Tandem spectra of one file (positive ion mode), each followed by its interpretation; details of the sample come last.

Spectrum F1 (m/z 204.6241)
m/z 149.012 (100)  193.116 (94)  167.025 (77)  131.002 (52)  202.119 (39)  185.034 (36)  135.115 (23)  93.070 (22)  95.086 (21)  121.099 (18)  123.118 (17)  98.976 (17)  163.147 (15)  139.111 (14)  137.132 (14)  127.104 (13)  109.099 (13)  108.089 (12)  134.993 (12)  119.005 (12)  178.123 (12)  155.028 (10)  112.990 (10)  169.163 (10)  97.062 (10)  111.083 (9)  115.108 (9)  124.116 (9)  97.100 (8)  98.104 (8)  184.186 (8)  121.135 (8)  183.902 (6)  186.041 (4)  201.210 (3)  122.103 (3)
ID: No formula scored well. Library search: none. Observed at 6.7 min.

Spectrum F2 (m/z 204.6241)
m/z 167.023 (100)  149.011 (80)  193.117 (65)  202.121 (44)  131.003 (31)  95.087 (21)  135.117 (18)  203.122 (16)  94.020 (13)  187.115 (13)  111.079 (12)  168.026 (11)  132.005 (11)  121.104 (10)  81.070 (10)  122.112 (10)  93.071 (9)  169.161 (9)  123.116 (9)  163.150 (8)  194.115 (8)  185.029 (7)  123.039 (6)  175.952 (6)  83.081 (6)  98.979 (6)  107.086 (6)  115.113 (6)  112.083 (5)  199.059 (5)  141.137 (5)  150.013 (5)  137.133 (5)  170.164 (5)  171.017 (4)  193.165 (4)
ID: No formula scored well. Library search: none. Observed at 6.7 min.

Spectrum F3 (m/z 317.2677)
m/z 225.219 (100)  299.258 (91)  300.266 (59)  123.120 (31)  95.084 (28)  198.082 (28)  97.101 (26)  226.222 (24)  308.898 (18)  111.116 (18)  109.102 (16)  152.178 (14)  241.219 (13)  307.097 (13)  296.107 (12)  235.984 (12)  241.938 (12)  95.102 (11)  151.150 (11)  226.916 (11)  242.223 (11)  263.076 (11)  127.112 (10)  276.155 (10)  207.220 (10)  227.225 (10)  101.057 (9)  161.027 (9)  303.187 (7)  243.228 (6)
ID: Probably MG 15:0, C18H36O4, as [M+H]+. Observed at 6.8 min.
Annotated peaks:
299.258 = C18H35O3+ loss of H2O
241.219 = C15H29O2+ loss of C3H8O2
225.219 = C15H29O+ loss of C3H8O3
151.150 = C11H19+
127.112 = C8H15O+
111.116 = C8H15+
109.102 = C8H13+
97.101 = C7H13+
95.084 = C7H11+

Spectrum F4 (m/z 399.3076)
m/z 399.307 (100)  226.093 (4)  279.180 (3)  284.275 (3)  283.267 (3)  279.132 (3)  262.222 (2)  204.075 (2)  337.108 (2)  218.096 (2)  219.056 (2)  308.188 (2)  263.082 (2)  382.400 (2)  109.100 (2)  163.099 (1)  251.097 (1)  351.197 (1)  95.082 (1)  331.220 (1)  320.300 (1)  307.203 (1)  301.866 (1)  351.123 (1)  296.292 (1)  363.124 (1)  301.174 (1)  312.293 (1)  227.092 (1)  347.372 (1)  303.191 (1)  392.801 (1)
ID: The ion is C21H44NaO5+. Another ion of the same compound would help confirm this. Observed at 6.9 min.

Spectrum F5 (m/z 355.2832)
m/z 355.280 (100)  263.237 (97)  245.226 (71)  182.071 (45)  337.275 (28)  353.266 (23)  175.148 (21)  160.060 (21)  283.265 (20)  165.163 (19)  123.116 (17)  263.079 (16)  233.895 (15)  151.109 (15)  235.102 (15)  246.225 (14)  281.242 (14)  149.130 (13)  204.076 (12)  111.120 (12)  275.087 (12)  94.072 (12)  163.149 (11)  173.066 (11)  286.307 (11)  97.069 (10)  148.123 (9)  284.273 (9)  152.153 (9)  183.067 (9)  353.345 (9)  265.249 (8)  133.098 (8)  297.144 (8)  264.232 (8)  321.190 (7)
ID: Neutral losses: H2O to 337.275. Fragments with one fitting formula: 163.149 C12H19+. No formula scored well. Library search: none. Observed at 7.0 min.

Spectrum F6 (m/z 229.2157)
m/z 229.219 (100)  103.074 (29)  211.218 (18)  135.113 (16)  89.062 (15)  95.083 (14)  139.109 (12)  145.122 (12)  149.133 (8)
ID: Likely formula C14H28O2 ([M+H]+, ion C14H29O2+). Observed at 7.0 min.

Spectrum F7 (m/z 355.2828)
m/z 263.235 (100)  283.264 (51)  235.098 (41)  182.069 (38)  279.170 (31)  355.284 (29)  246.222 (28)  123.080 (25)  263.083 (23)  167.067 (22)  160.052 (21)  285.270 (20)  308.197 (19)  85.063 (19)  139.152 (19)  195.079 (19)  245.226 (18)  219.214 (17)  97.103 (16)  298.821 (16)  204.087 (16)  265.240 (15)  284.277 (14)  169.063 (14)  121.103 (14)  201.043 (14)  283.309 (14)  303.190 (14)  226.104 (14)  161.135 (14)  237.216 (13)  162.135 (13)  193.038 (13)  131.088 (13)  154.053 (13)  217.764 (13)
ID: Best ion formula, uncertain: C21H39O4+. This scan alone may not settle the call. Observed at 7.0 min.

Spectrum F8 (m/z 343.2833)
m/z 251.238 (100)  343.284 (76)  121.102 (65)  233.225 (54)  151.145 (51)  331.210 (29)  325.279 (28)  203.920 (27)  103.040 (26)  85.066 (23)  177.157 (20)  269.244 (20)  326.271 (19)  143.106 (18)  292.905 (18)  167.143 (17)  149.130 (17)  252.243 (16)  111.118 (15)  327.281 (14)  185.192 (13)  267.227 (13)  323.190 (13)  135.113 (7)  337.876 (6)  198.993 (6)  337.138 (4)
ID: A weak lead: MG 17:1, C20H38O4, [M+H]+. Observed at 7.0 min.
Annotated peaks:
343.284 = C20H39O4+ precursor
251.238 = C17H31O+ loss of C3H8O3
233.225 = C17H29+
185.192 = C12H25O+
167.143 = C11H19O+
143.106 = C8H15O2+
121.102 = C9H13+
111.118 = C8H15+
103.040 = C4H7O3+
85.066 = C5H9O+

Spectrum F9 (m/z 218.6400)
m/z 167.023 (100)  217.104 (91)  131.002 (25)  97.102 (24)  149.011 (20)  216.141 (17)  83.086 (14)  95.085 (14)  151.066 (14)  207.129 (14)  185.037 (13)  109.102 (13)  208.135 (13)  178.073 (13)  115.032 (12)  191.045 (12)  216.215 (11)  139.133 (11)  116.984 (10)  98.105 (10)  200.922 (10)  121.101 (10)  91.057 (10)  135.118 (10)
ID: No formula scored well. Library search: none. Observed at 7.4 min.

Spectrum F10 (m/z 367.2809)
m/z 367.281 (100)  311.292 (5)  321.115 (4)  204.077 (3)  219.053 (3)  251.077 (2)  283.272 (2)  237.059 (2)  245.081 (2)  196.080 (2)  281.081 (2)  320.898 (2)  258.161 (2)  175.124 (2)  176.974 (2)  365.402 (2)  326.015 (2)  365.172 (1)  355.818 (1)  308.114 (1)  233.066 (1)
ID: Best ion formula, uncertain: C20H40NaO4+. Another ion of the same compound would help confirm this. Observed at 7.5 min.

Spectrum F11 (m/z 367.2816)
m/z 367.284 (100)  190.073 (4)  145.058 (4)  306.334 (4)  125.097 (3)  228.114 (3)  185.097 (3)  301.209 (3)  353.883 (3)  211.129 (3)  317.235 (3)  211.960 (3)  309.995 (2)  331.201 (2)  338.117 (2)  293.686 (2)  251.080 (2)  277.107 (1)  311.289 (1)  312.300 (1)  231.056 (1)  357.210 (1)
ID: Best ion formula, uncertain: C20H40NaO4+. Another ion of the same compound would help confirm this. Observed at 7.5 min.

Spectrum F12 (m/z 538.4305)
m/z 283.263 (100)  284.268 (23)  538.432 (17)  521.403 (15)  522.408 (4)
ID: Likely CCCCCCCCCCCCCCCC(=O)OCCOCCOCCOCCOCCOCCO or a close isomer (C28H56O8, [M+NH4]+). Class: Fatty Acyls. Observed at 7.6 min.
Structure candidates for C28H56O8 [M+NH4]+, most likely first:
CCCCCCCCCCCCCCCC(=O)OCCOCCOCCOCCOCCOCCO: 72%
not listed: 28%
Annotated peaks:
538.432 = C28H60NO8+ precursor
521.403 = C28H57O8+ loss of NH3
283.263 = C18H35O2+

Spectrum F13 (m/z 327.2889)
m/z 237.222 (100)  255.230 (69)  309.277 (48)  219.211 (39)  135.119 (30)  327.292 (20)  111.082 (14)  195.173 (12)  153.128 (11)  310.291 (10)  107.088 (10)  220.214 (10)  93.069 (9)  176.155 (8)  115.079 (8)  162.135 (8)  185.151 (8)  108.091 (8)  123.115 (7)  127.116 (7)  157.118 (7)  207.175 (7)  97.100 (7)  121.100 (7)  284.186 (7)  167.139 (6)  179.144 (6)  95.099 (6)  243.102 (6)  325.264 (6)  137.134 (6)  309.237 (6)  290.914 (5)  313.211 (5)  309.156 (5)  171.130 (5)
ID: Likely formula C20H38O3 ([M+H]+, ion C20H39O3+). Observed at 7.7 min.
Structure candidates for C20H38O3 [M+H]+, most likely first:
1-hydroxybutan-2-yl (Z)-hexadec-9-enoate, CCCCCCC=CCCCCCCCC(=O)OC(CC)CO: 21%
2-hydroxybutyl (Z)-hexadec-9-enoate, CCCCCCC=CCCCCCCCC(=O)OCC(O)CC: 10%
[(2R,3S)-3-hydroxybutan-2-yl] (Z)-hexadec-9-enoate, CCCCCCC=CCCCCCCCC(=O)OC(C)C(C)O: 9%
(3-hydroxy-2-methylpropyl) (Z)-hexadec-9-enoate, CCCCCCC=CCCCCCCCC(=O)OCC(C)CO: 7%
[(2R,3S)-3-hydroxybutan-2-yl] (E)-hexadec-8-enoate, CCCCCCCC=CCCCCCCC(=O)OC(C)C(C)O: 6%
not listed: 47%
Annotated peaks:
327.292 = C20H39O3+ precursor
309.277 = C20H37O2+ loss of H2O
255.230 = C16H31O2+ loss of C4H8O
237.222 = C16H29O+ loss of C4H10O2
195.173 = C13H23O+
179.144 = C12H19O+
153.128 = C10H17O+
137.134 = C10H17+
123.115 = C9H15+
121.100 = C9H13+
111.082 = C7H11O+
97.100 = C7H13+
93.069 = C7H9+

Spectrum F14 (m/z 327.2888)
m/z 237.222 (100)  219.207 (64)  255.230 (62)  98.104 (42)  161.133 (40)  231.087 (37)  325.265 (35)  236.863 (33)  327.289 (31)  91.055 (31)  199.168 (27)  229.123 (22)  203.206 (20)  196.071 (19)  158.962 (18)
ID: Best ion formula, uncertain: C20H39O3+. This scan alone may not settle the call. Observed at 7.7 min.

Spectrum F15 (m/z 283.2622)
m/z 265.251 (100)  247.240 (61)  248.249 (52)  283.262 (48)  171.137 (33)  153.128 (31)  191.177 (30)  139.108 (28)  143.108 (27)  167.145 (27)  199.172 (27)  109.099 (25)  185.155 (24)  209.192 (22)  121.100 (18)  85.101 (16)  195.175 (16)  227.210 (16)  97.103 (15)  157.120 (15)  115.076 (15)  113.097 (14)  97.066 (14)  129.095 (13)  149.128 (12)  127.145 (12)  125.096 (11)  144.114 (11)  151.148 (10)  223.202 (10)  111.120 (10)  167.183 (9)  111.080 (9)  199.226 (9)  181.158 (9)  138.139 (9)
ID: A weak lead: FA 18:1, C18H34O2, [M+H]+. Observed at 7.7 min.
Annotated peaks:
283.262 = C18H35O2+ precursor
265.251 = C18H33O+ loss of H2O
247.240 = C18H31+ loss of 2 H2O
209.192 = C14H25O+ loss of C4H10O
195.175 = C13H23O+ loss of C5H12O
185.155 = C11H21O2+ loss of C7H14
181.158 = C12H21O+
171.137 = C10H19O2+
167.145 = C11H19O+
153.128 = C10H17O+
151.148 = C11H19+
143.108 = C8H15O2+
125.096 = C8H13O+
121.100 = C9H13+
115.076 = C6H11O2+
113.097 = C7H13O+
111.080 = C7H11O+
97.103 = C7H13+
97.066 = C6H9O+
85.101 = C6H13+

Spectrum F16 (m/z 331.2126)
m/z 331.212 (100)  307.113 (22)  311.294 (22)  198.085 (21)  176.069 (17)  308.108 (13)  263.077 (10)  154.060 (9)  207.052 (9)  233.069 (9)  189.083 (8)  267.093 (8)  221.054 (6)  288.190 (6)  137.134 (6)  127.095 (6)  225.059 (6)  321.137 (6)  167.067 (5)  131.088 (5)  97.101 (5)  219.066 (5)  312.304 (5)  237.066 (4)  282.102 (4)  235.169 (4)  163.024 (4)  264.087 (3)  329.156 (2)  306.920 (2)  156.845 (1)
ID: Fragments with one fitting formula: 137.134 C10H17+, 97.101 C7H13+. No formula scored well. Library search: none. Observed at 7.8 min.

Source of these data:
Species: Homo sapiens
Instrument: maXis
Sample metadata: extract: ethanol-water 1:1; clinical group: healthy; method: C18 reverse phase, ESI positive, maXis; material: facial skin swab
Title: Shiseido skin samples
Tags: skin, beauty products
